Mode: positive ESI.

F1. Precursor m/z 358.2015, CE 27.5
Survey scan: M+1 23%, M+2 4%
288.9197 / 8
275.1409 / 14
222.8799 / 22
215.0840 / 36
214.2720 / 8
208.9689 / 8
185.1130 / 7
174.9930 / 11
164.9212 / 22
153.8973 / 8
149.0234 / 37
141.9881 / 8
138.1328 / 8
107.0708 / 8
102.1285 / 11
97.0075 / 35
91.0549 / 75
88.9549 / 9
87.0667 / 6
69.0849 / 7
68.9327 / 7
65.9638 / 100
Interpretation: Tentative composition C21H28NO4+. A better scan would help confirm this. Much of the strong signal is not assigned to this ion. Retention 13.6 min.

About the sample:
Source: Homo sapiens
Acquired on: Thermo Q Exactive Orbitrap
Study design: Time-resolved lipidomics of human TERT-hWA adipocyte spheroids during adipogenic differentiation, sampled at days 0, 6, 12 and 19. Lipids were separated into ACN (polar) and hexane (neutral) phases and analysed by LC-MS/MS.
This injection: method: ACN phase; reversed phase C18; positive mode; extract: ACN phase; material: Adipocyte spheroids; strain: TERT-hWA; treatment: adipogenic differentiation cocktail; time: day 12
Data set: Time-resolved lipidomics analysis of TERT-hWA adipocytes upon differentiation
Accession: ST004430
